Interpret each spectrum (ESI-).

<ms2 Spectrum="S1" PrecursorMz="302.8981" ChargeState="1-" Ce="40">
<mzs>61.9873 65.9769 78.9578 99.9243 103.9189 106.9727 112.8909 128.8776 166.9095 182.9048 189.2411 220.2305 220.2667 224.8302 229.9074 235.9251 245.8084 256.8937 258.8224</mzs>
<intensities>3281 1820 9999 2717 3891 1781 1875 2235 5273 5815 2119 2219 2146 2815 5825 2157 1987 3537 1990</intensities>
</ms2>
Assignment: Likely inorganic or metal-containing ion. Elutes at 1.4 min.

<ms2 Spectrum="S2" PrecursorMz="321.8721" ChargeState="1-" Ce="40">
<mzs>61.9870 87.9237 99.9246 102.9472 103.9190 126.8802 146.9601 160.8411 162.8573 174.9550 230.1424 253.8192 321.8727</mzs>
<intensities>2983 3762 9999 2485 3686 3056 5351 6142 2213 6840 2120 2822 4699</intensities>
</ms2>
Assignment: Likely inorganic or metal-containing ion. Elutes at 1.3 min.

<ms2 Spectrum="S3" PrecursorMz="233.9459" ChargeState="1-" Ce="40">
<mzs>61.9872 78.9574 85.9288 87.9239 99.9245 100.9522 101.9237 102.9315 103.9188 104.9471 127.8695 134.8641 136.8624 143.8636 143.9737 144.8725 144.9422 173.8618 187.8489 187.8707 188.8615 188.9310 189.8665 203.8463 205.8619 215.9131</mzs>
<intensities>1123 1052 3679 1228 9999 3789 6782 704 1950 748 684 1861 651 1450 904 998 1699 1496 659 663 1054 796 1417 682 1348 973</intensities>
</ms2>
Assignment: Likely inorganic or metal-containing ion. The spectrum may be mixed. Elutes at 1.3 min.

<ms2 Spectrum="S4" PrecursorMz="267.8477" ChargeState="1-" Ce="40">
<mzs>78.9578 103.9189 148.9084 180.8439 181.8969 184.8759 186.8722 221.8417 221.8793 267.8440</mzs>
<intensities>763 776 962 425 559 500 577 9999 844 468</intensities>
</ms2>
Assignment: Likely inorganic or metal-containing ion. Elutes at 1.3 min.

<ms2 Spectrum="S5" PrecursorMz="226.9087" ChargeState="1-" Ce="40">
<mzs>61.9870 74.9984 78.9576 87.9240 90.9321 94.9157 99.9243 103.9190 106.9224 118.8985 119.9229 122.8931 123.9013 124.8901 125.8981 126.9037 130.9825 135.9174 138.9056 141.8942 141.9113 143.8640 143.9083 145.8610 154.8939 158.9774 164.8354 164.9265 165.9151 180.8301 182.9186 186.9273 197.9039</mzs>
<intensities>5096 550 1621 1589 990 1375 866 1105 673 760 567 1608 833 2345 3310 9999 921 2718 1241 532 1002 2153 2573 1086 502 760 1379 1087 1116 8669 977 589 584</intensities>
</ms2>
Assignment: Likely inorganic or metal-containing ion. The spectrum may be mixed. Elutes at 1.4 min.

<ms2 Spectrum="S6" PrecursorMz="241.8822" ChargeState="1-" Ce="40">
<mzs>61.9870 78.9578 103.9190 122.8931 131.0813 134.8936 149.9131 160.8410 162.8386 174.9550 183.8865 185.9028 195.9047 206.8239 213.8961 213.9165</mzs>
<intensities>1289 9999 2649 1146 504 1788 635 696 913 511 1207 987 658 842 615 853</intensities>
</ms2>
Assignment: Likely inorganic or metal-containing ion. The spectrum may be mixed. Elutes at 1.3 min.

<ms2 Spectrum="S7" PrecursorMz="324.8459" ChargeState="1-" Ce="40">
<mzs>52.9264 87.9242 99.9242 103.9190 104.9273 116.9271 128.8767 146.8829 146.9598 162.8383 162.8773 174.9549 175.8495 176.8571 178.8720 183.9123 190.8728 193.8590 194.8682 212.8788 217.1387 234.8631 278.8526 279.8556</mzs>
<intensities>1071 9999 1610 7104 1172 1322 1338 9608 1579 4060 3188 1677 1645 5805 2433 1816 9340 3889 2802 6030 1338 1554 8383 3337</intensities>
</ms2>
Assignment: Likely inorganic or metal-containing ion. The spectrum may be mixed. Elutes at 1.4 min.

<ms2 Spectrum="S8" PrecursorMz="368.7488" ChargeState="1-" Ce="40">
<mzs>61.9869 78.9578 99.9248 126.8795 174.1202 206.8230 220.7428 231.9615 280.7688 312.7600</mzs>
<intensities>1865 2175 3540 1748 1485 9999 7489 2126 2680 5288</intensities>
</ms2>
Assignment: Likely inorganic or metal-containing ion. Elutes at 1.3 min.

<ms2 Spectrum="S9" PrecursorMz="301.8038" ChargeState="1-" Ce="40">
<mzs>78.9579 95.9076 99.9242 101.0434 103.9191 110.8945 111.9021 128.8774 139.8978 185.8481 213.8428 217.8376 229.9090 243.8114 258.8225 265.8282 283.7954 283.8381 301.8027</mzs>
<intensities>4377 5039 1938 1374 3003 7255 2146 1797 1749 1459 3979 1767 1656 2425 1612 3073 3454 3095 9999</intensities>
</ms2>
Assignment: Likely inorganic or metal-containing ion. The spectrum may be mixed. Elutes at 1.3 min.

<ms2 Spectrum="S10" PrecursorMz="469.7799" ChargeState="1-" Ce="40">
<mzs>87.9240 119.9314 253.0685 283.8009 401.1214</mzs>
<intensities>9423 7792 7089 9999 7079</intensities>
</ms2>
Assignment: Likely inorganic or metal-containing ion. Elutes at 1.3 min.

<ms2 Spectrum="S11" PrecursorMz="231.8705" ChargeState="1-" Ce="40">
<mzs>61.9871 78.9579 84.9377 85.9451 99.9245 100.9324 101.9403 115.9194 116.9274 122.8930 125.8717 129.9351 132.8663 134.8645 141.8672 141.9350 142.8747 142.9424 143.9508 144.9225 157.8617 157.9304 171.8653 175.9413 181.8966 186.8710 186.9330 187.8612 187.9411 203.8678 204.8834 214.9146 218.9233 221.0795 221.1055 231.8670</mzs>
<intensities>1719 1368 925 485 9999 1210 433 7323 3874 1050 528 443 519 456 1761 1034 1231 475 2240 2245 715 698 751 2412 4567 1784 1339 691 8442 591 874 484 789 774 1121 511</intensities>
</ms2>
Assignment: Likely inorganic or metal-containing ion. The spectrum may be mixed. Elutes at 1.4 min.

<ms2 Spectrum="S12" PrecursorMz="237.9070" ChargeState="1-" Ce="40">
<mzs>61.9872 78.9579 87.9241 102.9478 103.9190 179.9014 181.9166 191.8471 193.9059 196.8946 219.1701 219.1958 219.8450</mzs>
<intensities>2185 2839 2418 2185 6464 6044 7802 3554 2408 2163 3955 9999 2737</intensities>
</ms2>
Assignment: Likely inorganic or metal-containing ion. The spectrum may be mixed. Elutes at 1.4 min.

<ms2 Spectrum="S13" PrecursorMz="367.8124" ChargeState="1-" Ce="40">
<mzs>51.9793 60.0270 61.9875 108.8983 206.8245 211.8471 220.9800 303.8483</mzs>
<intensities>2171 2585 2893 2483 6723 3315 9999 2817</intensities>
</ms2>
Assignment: Likely inorganic or metal-containing ion. Elutes at 1.3 min.

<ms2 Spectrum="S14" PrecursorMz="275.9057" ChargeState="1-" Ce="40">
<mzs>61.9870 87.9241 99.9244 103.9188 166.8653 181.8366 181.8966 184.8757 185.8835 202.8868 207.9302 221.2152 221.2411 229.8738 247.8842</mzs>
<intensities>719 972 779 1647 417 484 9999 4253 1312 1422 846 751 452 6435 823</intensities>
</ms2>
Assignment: Likely inorganic or metal-containing ion. The spectrum may be mixed. Elutes at 1.3 min.

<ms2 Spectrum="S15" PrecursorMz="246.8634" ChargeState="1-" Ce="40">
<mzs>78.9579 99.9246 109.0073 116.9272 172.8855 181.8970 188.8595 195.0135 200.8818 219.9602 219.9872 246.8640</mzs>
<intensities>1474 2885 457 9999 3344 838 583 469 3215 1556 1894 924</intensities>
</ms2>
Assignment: Likely inorganic or metal-containing ion. The spectrum may be mixed. Elutes at 1.3 min.

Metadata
Sample origin: Edwardsiella tarda
Instrument: Agilent 6470A
Treatment: exogenous L-arginine
Material: Bacterial cells
Time: 5 h
Medium: M9 minimal medium
Strain: ATCC 15947
Sample: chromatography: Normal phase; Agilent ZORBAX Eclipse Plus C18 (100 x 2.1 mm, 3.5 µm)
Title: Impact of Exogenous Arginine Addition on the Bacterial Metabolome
